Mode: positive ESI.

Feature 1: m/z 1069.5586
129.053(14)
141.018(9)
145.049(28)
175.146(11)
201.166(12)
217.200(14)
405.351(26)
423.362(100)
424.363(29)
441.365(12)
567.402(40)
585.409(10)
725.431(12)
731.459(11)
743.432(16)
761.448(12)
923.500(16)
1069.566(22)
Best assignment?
[M+H]+ of C54H84O21; a weak lead is Soyasaponin bg, CC1=C(O)C(=O)CC(OC2CC(C)(C)CC3C4=CCC5C6(C)CCC(OC7OC(C(=O)O)C(O)C(O)C7OC7OC(CO)C(O)C(O)C7OC7OC(C)C(O)C(O)C7O)C(C)(CO)C6CCC5(C)C4(C)CCC23C)O1 or something close to it. Estimated probability 0.57. Retention time: 4.9 min.
Chance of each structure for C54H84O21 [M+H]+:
- Soyasaponin bg, CC1=C(O)C(=O)CC(OC2CC(C)(C)CC3C4=CCC5C6(C)CCC(OC7OC(C(=O)O)C(O)C(O)C7OC7OC(CO)C(O)C(O)C7OC7OC(C)C(O)C(O)C7O)C(C)(CO)C6CCC5(C)C4(C)CCC23C)O1: 57%
- not listed: 43%
Peak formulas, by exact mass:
- 141.018: C6H5O4+
- 145.049: C6H9O4+
- 405.351: C30H45+
- 423.362: C30H47O+
- 731.459: C38H67O13+
- 743.432: C42H63O11+
- 923.500: C48H75O17+
- 1069.566: C54H85O21+ (precursor)

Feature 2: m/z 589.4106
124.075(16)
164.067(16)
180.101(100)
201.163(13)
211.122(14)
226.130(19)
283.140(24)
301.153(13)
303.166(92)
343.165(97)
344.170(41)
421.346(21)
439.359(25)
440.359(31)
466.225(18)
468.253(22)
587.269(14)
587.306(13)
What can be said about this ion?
The ion is C35H57O7+. A better scan would help confirm this. Much of the strong signal is not assigned to this ion. Retention time: 4.8 min.

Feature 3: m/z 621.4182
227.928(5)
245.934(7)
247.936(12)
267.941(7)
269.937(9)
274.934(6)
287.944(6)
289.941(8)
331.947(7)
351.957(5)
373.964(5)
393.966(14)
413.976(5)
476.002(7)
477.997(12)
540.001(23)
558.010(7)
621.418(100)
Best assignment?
Tentative composition C30H62NaO11+. This ion alone may not settle the call. Retention time: 4.9 min.

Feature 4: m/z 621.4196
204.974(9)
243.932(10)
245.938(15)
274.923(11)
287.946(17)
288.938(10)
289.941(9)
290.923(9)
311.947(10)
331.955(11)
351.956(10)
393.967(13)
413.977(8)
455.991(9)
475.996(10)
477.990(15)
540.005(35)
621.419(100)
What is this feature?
The ion is C30H62NaO11+. This ion alone may not settle the call. Much of the strong signal is not assigned to this ion. Retention time: 4.8 min.

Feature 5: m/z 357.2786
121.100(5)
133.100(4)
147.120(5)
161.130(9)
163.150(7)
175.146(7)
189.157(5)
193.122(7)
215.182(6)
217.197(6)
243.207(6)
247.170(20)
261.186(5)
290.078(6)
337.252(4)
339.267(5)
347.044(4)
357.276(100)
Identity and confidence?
The ion is C24H37O2+. Retention time: 4.9 min.

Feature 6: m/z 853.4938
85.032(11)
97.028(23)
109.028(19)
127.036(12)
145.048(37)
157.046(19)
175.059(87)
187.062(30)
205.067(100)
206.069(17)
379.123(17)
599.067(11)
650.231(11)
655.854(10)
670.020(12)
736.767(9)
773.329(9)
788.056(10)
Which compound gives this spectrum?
Tentative composition C45H73O15+. Retention time: 5.0 min.

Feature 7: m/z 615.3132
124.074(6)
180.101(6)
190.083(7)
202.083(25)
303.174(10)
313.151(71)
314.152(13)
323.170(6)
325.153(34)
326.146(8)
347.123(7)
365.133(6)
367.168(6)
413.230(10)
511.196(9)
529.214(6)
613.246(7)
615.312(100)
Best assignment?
[M+Na]+ of C33H44N4O6; best candidate, uncertain: Urobilinogen, CCC1=C(C)C(Cc2[nH]c(Cc3[nH]c(CC4NC(=O)C(C)=C4CC)c(C)c3CCC(=O)O)c(CCC(=O)O)c2C)NC1=O. Class: Tetrapyrroles and derivatives. Estimated probability 0.63. Retention time: 4.6 min.
Chance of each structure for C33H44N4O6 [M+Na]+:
- Urobilinogen, CCC1=C(C)C(Cc2[nH]c(Cc3[nH]c(CC4NC(=O)C(C)=C4CC)c(C)c3CCC(=O)O)c(CCC(=O)O)c2C)NC1=O: 63%
- CCC1=C(C)C(Cc2[nH]c(Cc3[nH]c(CC4NC(=O)C(CC)=C4C)c(C)c3CCC(=O)O)c(CCC(=O)O)c2C)NC1=O: 9%
- not listed: 28%
Peak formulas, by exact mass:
- 124.074: C5H11NNaO+
- 180.101: C10H14NO2+
- 326.146: C16H21N3NaO3+
- 615.312: C33H44N4NaO6+ (precursor)

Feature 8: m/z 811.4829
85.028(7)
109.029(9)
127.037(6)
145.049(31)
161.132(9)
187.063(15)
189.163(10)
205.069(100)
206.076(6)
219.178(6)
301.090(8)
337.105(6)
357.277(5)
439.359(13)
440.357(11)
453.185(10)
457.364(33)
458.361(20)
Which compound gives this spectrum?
Likely formula C43H70O14 ([M+H]+, ion C43H71O14+). Estimated probability 0.87. Retention time: 4.7 min.
Peak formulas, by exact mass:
- 85.028: C4H5O2+
- 109.029: C6H5O2+
- 145.049: C6H9O4+
- 161.132: C12H17+
- 189.163: C14H21+
- 205.069: C8H13O6+
- 301.090: C13H17O8+
- 337.105: C20H17O5+
- 357.277: C24H37O2+
- 439.359: C30H47O2+

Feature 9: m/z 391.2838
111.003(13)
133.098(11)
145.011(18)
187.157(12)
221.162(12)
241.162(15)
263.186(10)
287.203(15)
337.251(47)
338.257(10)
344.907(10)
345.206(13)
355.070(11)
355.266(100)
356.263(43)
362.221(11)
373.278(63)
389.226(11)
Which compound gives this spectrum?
The ion is C24H39O4+. Retention time: 4.9 min.

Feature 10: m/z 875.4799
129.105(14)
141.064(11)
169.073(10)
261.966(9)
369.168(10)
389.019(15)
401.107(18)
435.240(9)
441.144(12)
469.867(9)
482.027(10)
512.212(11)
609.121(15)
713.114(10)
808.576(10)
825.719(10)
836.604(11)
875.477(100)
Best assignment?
Tentative composition C45H72NaO15+. A better scan would help confirm this. Retention time: 5.0 min.

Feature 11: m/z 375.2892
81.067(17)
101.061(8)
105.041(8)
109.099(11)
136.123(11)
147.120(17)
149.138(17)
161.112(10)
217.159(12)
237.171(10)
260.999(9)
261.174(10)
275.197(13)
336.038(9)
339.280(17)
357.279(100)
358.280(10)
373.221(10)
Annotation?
The ion is C24H39O3+. Much of the strong signal is not assigned to this ion. Retention time: 4.9 min.

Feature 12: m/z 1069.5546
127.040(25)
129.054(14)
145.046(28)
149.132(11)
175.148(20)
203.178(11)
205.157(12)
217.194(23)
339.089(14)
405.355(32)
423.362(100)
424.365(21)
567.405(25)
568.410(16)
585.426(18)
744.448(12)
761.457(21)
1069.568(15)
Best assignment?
Likely Soyasaponin bg, CC1=C(O)C(=O)CC(OC2CC(C)(C)CC3C4=CCC5C6(C)CCC(OC7OC(C(=O)O)C(O)C(O)C7OC7OC(CO)C(O)C(O)C7OC7OC(C)C(O)C(O)C7O)C(C)(CO)C6CCC5(C)C4(C)CCC23C)O1 or a close isomer (C54H84O21, [M+H]+). Estimated probability 0.79. Retention time: 4.9 min.
Chance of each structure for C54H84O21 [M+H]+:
- Soyasaponin bg, CC1=C(O)C(=O)CC(OC2CC(C)(C)CC3C4=CCC5C6(C)CCC(OC7OC(C(=O)O)C(O)C(O)C7OC7OC(CO)C(O)C(O)C7OC7OC(C)C(O)C(O)C7O)C(C)(CO)C6CCC5(C)C4(C)CCC23C)O1: 79%
- not listed: 21%
Peak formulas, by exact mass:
- 127.040: C6H7O3+
- 129.054: C6H9O3+
- 149.132: C11H17+
- 175.148: C13H19+
- 203.178: C15H23+
- 217.194: C16H25+
- 339.089: C19H15O6+
- 423.362: C30H47O+
- 761.457: C35H69O17+
- 1069.568: C54H85O21+ (precursor)

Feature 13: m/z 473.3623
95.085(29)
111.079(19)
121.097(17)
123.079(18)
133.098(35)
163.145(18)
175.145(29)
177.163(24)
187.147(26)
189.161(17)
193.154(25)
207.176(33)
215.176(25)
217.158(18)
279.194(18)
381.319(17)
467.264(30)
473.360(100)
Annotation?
The ion is C30H49O4+. Retention time: 4.7 min.

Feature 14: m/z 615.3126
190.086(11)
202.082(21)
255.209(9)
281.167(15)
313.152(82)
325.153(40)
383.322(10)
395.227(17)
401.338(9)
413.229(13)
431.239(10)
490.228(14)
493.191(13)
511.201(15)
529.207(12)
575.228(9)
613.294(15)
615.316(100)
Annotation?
Tentative composition C33H44N4NaO6+. A better scan would help confirm this. Estimated probability 0.70. Retention time: 4.6 min.
Chance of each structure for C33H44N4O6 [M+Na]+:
- Urobilinogen, CCC1=C(C)C(Cc2[nH]c(Cc3[nH]c(CC4NC(=O)C(C)=C4CC)c(C)c3CCC(=O)O)c(CCC(=O)O)c2C)NC1=O: 29%
- not listed: 71%
Peak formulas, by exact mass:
- 190.086: C11H12NO2+
- 490.228: C26H33N3NaO5+
- 529.207: C27H30N4NaO6+
- 615.316: C33H44N4NaO6+ (precursor)

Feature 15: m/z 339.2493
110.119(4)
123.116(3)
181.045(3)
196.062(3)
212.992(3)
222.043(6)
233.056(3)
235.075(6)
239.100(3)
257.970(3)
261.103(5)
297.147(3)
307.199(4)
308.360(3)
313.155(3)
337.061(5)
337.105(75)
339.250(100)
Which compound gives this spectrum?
Tentative composition C18H36NaO4+. A better scan would help confirm this. Retention time: 4.9 min.

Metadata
Species: Homo sapiens
Acquired on: impact
Preparation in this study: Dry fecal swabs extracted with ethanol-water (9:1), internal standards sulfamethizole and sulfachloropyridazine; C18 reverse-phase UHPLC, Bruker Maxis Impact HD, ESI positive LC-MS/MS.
Run details: clinical group: healthy; method: C18 reverse phase, ESI positive, Maxis Impact HD; time: day 2; extract: ethanol-water (9:1); material: feces
Study: Malawi Legume Study
Keywords: Stool, metabolomics
